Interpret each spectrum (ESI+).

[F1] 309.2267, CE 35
Dominant (above 60% of base peak): 59.0489 [C3H7O+]. Minor (5-25%): 105.9323 / 129.0200 / 291.9171.
Result: [M+H]+ of C15H32O6; best candidate, uncertain: PPG (5), CC(O)COC(C)COC(C)COC(C)COC(C)CO. tR 250 s.
Candidates for C15H32O6 [M+H]+, with the chance of each: PPG (5), CC(O)COC(C)COC(C)COC(C)COC(C)CO: 0.51; other: 0.49

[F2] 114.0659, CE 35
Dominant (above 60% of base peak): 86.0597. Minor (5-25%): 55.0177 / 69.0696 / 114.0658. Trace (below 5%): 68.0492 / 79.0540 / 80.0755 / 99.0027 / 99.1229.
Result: C4H8N3O+; most likely C4H7N3O as [M+H]+. No structure assigned. The spectrum may be mixed. tR 251 s.

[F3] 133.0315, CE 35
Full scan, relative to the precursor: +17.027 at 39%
Dominant (above 60% of base peak): 69.0332 [C4H5O+ (CH4OS lost)]. Minor (5-25%): 87.8788 / 105.0364 [C4H9OS+ (CO lost)] / 133.0312 [precursor].
Result: Best ion formula, uncertain: C5H9O2S+. tR 251 s.

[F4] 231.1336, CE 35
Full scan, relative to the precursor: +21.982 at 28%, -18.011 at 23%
Dominant (above 60% of base peak): 84.0805 [C5H10N+] / 126.0910 [C7H12NO+]. Minor (5-25%): 69.0099 / 170.0736.
Result: C10H19N2O4+; most likely C10H18N2O4 as [M+H]+. No structure assigned. Likely class: Carboxylic acids and derivatives. tR 251 s.
Candidates for C10H18N2O4 [M+H]+, with the chance of each: N,N'-Diacetyl-lysine, CC(=O)NCCCCC(NC(C)=O)C(=O)O: 0.37; other: 0.63

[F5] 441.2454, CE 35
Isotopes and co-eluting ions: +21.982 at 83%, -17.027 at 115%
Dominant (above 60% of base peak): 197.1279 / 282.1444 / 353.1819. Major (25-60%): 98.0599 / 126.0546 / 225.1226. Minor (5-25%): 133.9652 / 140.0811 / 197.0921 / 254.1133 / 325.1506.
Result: No formula scored well. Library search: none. tR 252 s.

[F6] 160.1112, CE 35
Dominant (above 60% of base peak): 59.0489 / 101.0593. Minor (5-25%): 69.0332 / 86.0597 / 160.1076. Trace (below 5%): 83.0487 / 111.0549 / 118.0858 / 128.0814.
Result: No formula scored well. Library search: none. The spectrum may be mixed. tR 252 s.

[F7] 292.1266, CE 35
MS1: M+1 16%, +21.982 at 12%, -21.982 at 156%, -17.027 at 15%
Dominant (above 60% of base peak): 136.0753 [C8H10NO+] / 292.1262 [precursor]. Major (25-60%): 247.1071. Minor (5-25%): 84.0441 [C4H6NO+] / 107.0489 [C7H7O+] / 108.8744. Trace (below 5%): 83.0677 / 104.9656 / 156.9924 / 174.9532 / 190.0452 / 208.9572 / 237.8539.
Result: Composition C12H19N3NaO4+; not identified further. This scan alone may not settle the call. tR 252 s.
Candidates for C12H19N3O4 [M+Na]+, with the chance of each: Cc1noc(C(C)NC(=O)NC(C)(C)C)c1C(=O)O: 0.11; other: 0.89

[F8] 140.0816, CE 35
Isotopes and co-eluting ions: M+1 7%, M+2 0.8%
Dominant (above 60% of base peak): 70.0649 [C4H8N+ (C2H2N2O lost)]. Minor (5-25%): 112.0866 [C5H10N3+ (CO lost)] / 140.0815 [precursor].
Result: C6H10N3O+; most likely C6H9N3O as [M+H]+. No structure assigned. tR 253 s.

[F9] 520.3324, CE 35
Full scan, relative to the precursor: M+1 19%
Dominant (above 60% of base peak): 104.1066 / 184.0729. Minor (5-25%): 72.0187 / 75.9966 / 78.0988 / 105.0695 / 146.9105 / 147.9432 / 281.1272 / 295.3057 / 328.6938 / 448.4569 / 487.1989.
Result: No formula scored well. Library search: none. tR 253 s.

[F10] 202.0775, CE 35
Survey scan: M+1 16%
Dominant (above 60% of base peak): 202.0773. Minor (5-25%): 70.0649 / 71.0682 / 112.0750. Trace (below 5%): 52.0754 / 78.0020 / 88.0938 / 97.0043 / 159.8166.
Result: No formula scored well. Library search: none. tR 253 s.

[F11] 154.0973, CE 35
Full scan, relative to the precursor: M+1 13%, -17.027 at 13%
Dominant (above 60% of base peak): 84.0805 [C5H10N+ (C2H2N2O lost)] / 154.0970 [precursor]. Minor (5-25%): 51.9733 / 55.0540 [C4H7+ (C3H5N3O lost)] / 120.0387.
Result: C7H12N3O+; most likely C7H11N3O as [M+H]+. No structure assigned. tR 254 s.
Candidates for C7H11N3O [M+H]+, with the chance of each: c1noc(CN2CCCC2)n1: 0.08; 5-piperidin-4-yl-1,2,4-oxadiazole, c1noc(C2CCNCC2)n1: 0.03; other: 0.89

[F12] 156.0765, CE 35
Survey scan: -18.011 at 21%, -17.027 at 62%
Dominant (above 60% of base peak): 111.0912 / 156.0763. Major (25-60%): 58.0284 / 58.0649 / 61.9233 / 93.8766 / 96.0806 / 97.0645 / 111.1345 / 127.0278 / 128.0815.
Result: Composition C6H10N3O2+; not identified further. tR 255 s.

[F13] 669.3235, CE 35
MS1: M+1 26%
Dominant (above 60% of base peak): 136.0753 [C8H10NO+]. Major (25-60%): 195.1123 [C10H15N2O2+]. Minor (5-25%): 89.0591 / 121.0643 [C8H9O+] / 191.9910 / 223.1073 [C11H15N2O3+] / 225.1232 [C11H17N2O3+] / 358.1751 [C19H24N3O4+] / 429.2128 [C22H29N4O5+] / 447.2256 [C27H31N2O4+] / 457.2071 [C23H29N4O6+] / 475.2190 / 532.2365 / 592.5419.
Result: Best ion formula, uncertain: C33H45N6O9+. tR 255 s.
Candidates for C33H44N6O9 [M+H]+, with the chance of each: CC(C)CC(NC(=O)C1CCC(=O)N1)C(=O)NC(CO)C(=O)NC(Cc1ccc(O)cc1)C(=O)NCC(=O)NCCc1ccc(O)cc1 (in silico): 0.15; other: 0.85

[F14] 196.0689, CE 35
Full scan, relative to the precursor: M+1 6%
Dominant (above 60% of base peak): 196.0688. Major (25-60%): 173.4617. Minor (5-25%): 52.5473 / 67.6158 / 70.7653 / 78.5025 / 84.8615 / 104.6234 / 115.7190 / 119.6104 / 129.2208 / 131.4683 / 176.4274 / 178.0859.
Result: Best ion formula, uncertain: C6H11N3NaO3+. Another ion of the same compound would help confirm this. tR 256 s.

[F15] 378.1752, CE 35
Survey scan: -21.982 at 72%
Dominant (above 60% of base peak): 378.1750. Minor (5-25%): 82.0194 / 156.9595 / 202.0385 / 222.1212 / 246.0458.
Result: Best ion formula, uncertain: C16H28NO9+. This scan alone may not settle the call. tR 257 s.

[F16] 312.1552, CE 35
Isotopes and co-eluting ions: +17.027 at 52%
Dominant (above 60% of base peak): 86.0961 [C5H12N+]. Major (25-60%): 70.0648 [C4H8N+] / 73.0281 [C3H5O2+] / 75.0978 / 114.0545 [C5H8NO2+] / 121.9785 / 142.0493 [C6H8NO3+] / 162.1052 / 198.8775. Minor (5-25%): 70.9017 / 73.0754 [C3H9N2+] / 76.0617 / 232.1176 [C10H18NO5+ (C4H4N2 lost)].
Result: Best ion formula, uncertain: C14H22N3O5+. This scan alone may not settle the call. tR 258 s.

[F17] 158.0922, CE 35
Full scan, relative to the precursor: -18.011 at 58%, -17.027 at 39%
Dominant (above 60% of base peak): 84.0553 [C3H6N3+ (C3H6O2 lost)]. Minor (5-25%): 56.0493 [C3H6N+] / 58.0649 [C3H8N+] / 81.9377 / 158.0910 [precursor].
Result: C6H12N3O2+; most likely C6H11N3O2 as [M+H]+. No structure assigned. tR 259 s.

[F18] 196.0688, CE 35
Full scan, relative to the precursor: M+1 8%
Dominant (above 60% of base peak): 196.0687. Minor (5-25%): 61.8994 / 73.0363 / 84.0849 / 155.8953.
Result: Best ion formula, uncertain: C6H11N3NaO3+. Another ion of the same compound would help confirm this. tR 259 s.

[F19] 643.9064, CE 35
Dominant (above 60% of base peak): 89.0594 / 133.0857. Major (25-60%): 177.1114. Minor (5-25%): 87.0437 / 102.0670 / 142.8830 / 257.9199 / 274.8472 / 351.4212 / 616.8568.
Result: No formula scored well. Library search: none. The spectrum may be mixed. tR 259 s.

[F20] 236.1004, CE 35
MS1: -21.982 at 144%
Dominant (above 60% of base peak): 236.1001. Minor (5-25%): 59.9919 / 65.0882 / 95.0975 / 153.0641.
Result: Best ion formula, uncertain: C9H15N3NaO3+. Another ion of the same compound would help confirm this. tR 260 s.

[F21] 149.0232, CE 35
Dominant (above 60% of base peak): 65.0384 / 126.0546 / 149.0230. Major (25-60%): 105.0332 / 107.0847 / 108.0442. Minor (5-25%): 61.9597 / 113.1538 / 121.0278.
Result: Composition C8H5O3+; not identified further. tR 260 s.

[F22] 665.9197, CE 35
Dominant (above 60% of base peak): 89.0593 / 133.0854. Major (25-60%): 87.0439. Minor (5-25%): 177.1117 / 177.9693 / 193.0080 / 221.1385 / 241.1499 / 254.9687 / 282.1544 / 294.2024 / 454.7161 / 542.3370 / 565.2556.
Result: No formula scored well. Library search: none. The spectrum may be mixed. tR 260 s.

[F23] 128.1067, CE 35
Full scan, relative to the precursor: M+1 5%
Dominant (above 60% of base peak): 70.0649 [C4H8N+ (C3H6O lost)]. Trace (below 5%): 58.0649.
Result: C7H14NO+; most likely C7H13NO as [M+H]+. No structure assigned. tR 261 s.

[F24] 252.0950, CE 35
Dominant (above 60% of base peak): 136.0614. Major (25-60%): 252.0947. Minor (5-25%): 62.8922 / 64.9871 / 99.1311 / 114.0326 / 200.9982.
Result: Best ion formula, uncertain: C9H15N3NaO4+. Another ion of the same compound would help confirm this. tR 261 s.

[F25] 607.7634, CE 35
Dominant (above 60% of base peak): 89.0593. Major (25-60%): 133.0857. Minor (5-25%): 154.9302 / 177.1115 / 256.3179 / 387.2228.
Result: No formula scored well. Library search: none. The spectrum may be mixed. tR 262 s.

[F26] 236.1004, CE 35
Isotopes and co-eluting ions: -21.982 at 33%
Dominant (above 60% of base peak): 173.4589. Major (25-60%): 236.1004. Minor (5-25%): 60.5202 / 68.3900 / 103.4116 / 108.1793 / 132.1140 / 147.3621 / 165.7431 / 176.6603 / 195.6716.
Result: Best ion formula, uncertain: C9H15N3NaO3+. Another ion of the same compound would help confirm this. Some main peaks are unassigned, so the spectrum may be mixed. tR 263 s.

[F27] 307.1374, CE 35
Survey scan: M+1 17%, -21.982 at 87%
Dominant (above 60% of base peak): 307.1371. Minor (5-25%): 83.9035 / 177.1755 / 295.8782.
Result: Best ion formula, uncertain: C12H20N4NaO4+. This scan alone may not settle the call. tR 265 s.

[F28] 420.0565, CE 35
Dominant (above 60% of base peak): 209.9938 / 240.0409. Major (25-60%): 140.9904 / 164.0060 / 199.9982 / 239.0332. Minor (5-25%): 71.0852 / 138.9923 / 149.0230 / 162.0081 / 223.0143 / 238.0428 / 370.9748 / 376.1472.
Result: Ranked ion formulas (unconfirmed): C12H20KN3O9P+ (84% of fragment height). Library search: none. tR 265 s.

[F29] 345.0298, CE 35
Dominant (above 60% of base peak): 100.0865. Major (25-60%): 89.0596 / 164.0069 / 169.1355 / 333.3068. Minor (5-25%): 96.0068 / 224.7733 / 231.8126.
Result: No formula scored well. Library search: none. tR 265 s.

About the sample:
Mass spectrometer: Obitrap ID-X Tribrid
Run type: pooled QC
Method: HILIC, positive ESI, metabolomics
Sample: material: Bone
Study: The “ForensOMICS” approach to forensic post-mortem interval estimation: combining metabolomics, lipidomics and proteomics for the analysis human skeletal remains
